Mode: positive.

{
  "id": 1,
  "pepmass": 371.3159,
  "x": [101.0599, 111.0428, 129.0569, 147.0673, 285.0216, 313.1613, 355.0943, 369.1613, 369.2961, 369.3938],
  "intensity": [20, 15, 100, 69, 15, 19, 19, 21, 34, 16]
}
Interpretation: No confident formula. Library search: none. Retention time: 758 s.

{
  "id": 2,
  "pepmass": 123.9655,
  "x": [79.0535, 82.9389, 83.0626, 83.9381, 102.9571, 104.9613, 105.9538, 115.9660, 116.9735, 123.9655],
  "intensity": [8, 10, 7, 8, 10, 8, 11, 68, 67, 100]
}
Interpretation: Reads as inorganic or metal-containing ion. Estimated probability 0.80. Retention time: 788 s.

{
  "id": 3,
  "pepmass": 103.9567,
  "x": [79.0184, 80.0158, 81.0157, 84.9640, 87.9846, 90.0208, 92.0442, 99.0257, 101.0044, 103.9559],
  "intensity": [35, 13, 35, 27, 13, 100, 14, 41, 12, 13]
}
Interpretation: No confident formula. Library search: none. Retention time: 807 s.

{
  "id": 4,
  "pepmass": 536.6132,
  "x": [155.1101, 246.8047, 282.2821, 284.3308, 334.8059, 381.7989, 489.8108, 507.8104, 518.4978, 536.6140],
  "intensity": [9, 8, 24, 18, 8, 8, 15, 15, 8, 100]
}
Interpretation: Best ion formula, uncertain: C37H78N+. Retention time: 748 s.

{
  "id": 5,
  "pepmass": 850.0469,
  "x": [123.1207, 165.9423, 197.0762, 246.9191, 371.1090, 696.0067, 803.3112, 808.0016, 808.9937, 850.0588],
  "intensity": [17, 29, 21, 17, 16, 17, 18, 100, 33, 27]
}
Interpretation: Neutral losses: C3H6 to 808.0016. No confident formula. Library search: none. Retention time: 722 s.

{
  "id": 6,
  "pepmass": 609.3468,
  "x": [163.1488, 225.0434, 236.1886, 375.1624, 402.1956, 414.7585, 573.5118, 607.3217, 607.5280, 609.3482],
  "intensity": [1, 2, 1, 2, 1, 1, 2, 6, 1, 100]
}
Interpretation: No confident formula. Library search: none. Retention time: 759 s.

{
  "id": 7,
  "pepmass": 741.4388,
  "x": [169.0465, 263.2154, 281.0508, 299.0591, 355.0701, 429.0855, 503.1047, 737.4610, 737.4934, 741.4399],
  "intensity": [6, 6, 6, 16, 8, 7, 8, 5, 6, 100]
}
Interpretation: No confident formula. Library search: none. Retention time: 775 s.

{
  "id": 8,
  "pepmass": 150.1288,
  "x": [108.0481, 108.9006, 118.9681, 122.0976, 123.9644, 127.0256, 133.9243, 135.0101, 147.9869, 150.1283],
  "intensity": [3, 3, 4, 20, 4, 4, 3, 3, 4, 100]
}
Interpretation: Neutral losses: C2H4 to 122.0976. No confident formula. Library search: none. Retention time: 777 s.

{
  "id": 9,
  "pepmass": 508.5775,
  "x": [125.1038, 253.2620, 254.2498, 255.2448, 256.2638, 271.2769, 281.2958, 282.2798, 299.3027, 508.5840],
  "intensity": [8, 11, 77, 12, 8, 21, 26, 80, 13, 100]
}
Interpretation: No confident formula. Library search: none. Retention time: 732 s.

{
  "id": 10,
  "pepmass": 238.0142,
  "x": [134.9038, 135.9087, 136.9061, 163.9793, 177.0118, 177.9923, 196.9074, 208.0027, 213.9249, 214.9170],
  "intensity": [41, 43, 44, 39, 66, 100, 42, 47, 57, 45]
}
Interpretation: Reads as inorganic or metal-containing ion. Estimated probability 0.65. Retention time: 847 s.

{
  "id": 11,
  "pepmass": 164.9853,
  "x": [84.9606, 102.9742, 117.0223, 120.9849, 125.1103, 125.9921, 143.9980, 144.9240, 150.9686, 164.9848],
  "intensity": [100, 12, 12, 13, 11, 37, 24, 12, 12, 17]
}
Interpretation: Reads as inorganic or metal-containing ion. Estimated probability 0.65. Retention time: 831 s.

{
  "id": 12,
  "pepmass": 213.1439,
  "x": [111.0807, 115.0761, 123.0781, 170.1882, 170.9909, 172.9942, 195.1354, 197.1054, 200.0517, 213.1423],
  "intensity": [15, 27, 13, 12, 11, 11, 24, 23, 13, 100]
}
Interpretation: Neutral losses: H2O to 195.1354. No confident formula. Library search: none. Retention time: 754 s.

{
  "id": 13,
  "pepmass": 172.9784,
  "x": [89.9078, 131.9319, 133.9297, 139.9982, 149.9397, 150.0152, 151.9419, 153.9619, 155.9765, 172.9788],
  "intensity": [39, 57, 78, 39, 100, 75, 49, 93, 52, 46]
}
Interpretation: Reads as inorganic or metal-containing ion. Estimated probability 0.65. Retention time: 797 s.

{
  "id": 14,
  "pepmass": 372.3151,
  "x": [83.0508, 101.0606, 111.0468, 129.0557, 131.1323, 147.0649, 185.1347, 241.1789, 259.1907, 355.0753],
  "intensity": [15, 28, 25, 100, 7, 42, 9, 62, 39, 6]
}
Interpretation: No confident formula. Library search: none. Retention time: 899 s.

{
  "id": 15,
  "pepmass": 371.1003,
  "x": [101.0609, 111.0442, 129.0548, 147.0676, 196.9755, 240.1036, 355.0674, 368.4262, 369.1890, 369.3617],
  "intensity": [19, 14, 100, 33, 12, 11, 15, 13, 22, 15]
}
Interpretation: No confident formula. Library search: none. Retention time: 744 s.

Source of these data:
MS platform: maXis 4G
This injection: run type: blank
Title: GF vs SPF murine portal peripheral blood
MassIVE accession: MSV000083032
